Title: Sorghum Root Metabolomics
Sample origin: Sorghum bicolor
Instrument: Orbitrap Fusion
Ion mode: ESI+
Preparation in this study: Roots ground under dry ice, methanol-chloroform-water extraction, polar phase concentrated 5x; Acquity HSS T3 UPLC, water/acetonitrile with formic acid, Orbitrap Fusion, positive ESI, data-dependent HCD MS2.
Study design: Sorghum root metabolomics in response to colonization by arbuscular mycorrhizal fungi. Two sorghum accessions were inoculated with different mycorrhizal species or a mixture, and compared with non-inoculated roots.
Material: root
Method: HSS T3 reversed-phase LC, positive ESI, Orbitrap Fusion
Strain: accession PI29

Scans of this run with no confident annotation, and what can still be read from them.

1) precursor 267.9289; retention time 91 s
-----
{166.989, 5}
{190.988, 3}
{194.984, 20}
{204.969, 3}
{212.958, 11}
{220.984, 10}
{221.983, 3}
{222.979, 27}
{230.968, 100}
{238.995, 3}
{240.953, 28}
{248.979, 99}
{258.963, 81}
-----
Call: Reads as inorganic or metal-containing ion. Confidence 0.80.

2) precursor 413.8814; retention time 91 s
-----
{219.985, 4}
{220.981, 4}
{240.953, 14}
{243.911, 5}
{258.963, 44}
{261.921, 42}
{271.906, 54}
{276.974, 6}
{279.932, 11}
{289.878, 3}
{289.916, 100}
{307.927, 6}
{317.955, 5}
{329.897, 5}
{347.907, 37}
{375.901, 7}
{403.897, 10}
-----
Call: Reads as inorganic or metal-containing ion. Confidence 0.80.

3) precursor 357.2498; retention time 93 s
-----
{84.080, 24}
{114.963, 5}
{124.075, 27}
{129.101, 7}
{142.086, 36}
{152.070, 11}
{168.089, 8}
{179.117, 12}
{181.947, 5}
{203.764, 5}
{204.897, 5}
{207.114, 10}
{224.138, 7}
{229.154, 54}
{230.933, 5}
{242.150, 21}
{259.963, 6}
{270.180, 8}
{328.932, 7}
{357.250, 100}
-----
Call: Ranked ion formulas (unconfirmed): C17H33N4O4+, score 0.71. Top candidate: [M+H]+ of C17H32N4O4. Assuming C17H33N4O4+: fragments: 270.180 C13H24N3O3+, 242.150 C11H20N3O3+, 229.154 C11H21N2O3+, 224.138 C11H18N3O2+, 179.117 C10H15N2O+, 152.070 C8H10NO2+, 142.086 C7H12NO2+, 129.101 C6H13N2O+, 124.075 C7H10NO+, 84.080 C5H10N+.

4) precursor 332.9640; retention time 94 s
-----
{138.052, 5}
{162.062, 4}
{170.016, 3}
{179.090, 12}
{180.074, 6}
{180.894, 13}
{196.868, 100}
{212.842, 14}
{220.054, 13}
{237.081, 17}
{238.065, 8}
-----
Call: Reads as inorganic or metal-containing ion. A better scan would help confirm this. Confidence 0.78.

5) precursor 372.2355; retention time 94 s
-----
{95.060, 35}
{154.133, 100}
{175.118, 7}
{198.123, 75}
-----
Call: Ranked ion formulas (unconfirmed): C15H30N7O4+, score 0.08. By mass alone: 154.133 C8H16N3+, 95.060 C5H7N2+.

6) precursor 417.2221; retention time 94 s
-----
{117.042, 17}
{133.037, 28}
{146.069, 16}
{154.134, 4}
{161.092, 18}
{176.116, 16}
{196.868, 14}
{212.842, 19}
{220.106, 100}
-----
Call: Best ion formula, uncertain: C18H30N6NaO4+. Confidence 0.58.
Peaks:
117.042 C5H6N2Na+
133.037 C5H6N2NaO+
146.069 C6H9N3Na+
176.116 C8H15N3Na+

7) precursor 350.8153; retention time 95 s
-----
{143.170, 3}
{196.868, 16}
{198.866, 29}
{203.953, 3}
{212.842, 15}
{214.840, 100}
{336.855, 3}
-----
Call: Reads as inorganic or metal-containing ion. Confidence 0.80.

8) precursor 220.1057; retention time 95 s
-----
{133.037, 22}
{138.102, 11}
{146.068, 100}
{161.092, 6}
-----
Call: [M+Na]+ of C9H15N3O2; best candidate, uncertain: Hercynine, C[N+](C)(C)C(Cc1cnc[nH]1)C(=O)[O-]. Likely class: Carboxylic acids and derivatives. Confidence 0.57.
Candidates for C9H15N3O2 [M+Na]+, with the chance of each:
Hercynine, C[N+](C)(C)C(Cc1cnc[nH]1)C(=O)[O-], p=57%
none of these, p=43%
Peaks:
133.037 C5H6N2NaO+ (loss of C4H9NO)
138.102 C7H12N3+ (loss of C2H3NaO2)
146.068 C6H9N3Na+ (loss of C3H6O2)

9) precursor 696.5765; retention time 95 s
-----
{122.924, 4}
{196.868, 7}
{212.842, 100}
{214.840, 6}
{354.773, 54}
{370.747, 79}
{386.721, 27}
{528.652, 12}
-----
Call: Reads as inorganic or metal-containing ion. Confidence 0.80.

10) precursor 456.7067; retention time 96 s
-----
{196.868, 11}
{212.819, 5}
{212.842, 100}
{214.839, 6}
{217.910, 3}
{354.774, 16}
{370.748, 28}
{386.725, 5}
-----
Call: Reads as inorganic or metal-containing ion. Confidence 0.80.

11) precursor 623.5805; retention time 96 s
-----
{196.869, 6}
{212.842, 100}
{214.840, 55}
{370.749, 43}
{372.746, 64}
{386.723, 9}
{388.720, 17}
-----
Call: Reads as inorganic or metal-containing ion. Confidence 0.80.

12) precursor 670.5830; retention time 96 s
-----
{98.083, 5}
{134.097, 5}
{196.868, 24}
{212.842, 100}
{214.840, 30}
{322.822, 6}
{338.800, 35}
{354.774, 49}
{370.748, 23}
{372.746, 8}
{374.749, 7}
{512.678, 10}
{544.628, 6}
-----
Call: Reads as inorganic or metal-containing ion. Confidence 0.80.

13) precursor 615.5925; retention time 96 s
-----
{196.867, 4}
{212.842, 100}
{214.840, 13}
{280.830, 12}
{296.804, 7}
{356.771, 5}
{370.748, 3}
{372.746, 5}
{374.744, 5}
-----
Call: Reads as inorganic or metal-containing ion. Confidence 0.80.

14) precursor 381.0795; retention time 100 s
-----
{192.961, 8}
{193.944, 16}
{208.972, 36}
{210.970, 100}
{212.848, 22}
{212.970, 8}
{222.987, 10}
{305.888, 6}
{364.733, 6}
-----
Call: Reads as inorganic or metal-containing ion. Confidence 0.80.

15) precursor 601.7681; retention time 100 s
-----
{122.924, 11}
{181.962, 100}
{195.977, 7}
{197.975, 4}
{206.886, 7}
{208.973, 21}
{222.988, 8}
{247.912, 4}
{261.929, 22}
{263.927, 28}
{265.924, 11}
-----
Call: Reads as inorganic or metal-containing ion. Confidence 0.80.
